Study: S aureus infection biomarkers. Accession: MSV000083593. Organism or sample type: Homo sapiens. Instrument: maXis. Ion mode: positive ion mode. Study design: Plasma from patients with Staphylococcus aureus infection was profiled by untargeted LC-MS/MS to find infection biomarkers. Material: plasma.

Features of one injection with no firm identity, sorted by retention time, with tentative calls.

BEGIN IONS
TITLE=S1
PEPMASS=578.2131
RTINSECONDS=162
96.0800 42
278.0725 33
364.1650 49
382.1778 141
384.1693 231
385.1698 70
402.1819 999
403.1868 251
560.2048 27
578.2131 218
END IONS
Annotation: Precursor loses C6H8O6 to 402.1819. Formula candidates: C28H37NO10P+ (100% of fragment height).

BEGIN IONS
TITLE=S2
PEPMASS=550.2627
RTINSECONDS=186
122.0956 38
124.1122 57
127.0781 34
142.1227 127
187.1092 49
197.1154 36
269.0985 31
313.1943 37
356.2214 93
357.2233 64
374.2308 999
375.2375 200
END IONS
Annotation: Ion formula probably C28H40NO10+.
Peaks: 124.1122 C8H14N+ | 142.1227 C8H16NO+ | 187.1092 C13H15O+ | 356.2214 C22H30NO3+ (loss of C6H10O7) | 357.2233 C19H33O6+ (loss of C9H7NO4) | 374.2308 C22H32NO4+ (loss of C6H8O6) | 375.2375 C19H35O7+ (loss of C9H5NO3)

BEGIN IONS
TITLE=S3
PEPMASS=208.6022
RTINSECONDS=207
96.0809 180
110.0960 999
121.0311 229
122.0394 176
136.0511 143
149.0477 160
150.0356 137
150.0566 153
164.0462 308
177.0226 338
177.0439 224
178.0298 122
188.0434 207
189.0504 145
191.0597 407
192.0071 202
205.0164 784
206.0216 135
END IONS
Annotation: Unassigned.

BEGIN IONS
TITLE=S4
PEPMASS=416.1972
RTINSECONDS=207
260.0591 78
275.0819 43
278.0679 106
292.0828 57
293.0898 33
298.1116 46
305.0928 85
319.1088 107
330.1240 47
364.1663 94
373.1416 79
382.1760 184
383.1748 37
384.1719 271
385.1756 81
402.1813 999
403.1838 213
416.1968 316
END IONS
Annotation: Probably not a sample metabolite as such: iron adduct ion, FeC18H36N2O5+.

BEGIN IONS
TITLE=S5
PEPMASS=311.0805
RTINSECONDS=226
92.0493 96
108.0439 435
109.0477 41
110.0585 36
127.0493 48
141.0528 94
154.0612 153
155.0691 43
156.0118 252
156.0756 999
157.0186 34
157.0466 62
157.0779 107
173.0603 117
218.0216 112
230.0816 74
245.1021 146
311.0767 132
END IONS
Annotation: Likely Sulfadimethoxine, COc1cc(NS(=O)(=O)c2ccc(N)cc2)nc(OC)n1 (C12H14N4O4S, [M+H]+).
Peaks: 92.0493 C6H6N+ (*c1ccc(N)cc1) | 108.0439 C6H6NO+ | 127.0493 C5H7N2O2+ (loss of C7H8N2O2S) | 154.0612 C6H8N3O2+ (*Nc1cc(OC)nc(OC)n1) | 155.0691 C8H11O3+ (loss of C4H4N4OS) | 156.0118 C6H6NO2S+ (*S(=O)(=O)c1ccc(N)cc1) | 156.0756 C6H10N3O2+ (*Nc1cc(OC)nc(OC)n1) | 218.0216 C6H8N3O4S+ (*S(=O)(=O)Nc1cc(OC)nc(OC)n1) | 245.1021 C12H13N4O2+ (loss of H2O2S) | 311.0767 C12H15N4O4S+ precursor
Possible structures for C12H14N4O4S [M+H]+ (probability): Sulfadimethoxine, COc1cc(NS(=O)(=O)c2ccc(N)cc2)nc(OC)n1: 0.77 | sulphamoprine, COc1cc(OC)nc(NS(=O)(=O)c2ccc(N)cc2)n1: 0.09 | Sulfadoxine, COc1ncnc(NS(=O)(=O)c2ccc(N)cc2)c1OC: 0.05 | not listed: 0.09

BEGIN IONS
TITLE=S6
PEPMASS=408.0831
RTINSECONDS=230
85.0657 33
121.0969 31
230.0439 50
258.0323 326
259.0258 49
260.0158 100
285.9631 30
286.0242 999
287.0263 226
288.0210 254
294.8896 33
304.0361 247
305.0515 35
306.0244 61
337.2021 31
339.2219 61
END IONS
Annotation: Ion C19H19ClNO7+, likely [M+H]+ of C19H18ClNO7; structure open.
Peaks: 230.0439 C12H8NO4+ (loss of C7H11ClO3) | 258.0323 C14H9ClNO2+ (loss of C5H10O5) | 286.0242 C15H9ClNO3+ (loss of C4H10O4) | 304.0361 C15H11ClNO4+ (loss of C4H8O3)
Possible structures for C19H18ClNO7 [M+H]+ (probability): CCOC(=O)c1c(COCC(=O)O)nc(C)c(C(=O)O)c1-c1ccccc1Cl: 0.50 | not listed: 0.50

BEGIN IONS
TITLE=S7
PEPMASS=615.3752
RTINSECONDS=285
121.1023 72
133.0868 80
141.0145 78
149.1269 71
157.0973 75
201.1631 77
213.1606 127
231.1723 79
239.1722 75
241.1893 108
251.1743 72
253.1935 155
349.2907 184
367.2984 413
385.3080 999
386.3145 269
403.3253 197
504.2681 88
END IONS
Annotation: Ion C32H55O11+, likely [M+H]+ of C32H54O11; structure open. Class: Steroids and steroid derivatives. A better scan would help confirm this.
Peaks: 201.1631 C15H21+ | 231.1723 C16H23O+ | 253.1935 C19H25+ | 349.2907 C19H41O5+ | 385.3080 C26H41O2+

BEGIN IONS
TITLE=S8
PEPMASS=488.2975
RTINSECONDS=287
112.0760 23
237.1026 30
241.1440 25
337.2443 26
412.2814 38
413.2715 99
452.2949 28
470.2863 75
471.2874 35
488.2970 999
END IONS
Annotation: [M+Na]+ of C26H43NO6; best candidate, uncertain: glycocholic acid, CC(CCC(=O)NCC(=O)O)C1CCC2C3C(O)CC4CC(O)CCC4(C)C3CC(O)C12C.
Peaks: 112.0760 C6H10NO+ | 241.1440 C13H21O4+ | 470.2863 C26H41NNaO5+ (loss of H2O) | 488.2970 C26H43NNaO6+ precursor
Possible structures for C26H43NO6 [M+Na]+ (probability): glycocholic acid, CC(CCC(=O)NCC(=O)O)C1CCC2C3C(O)CC4CC(O)CCC4(C)C3CC(O)C12C: 0.56 | CC(CCC(=O)NCC(=O)O)C1CCC2C3CC(O)C4CC(O)CCC4(C)C3CC(O)C12C: 0.04 | not listed: 0.40
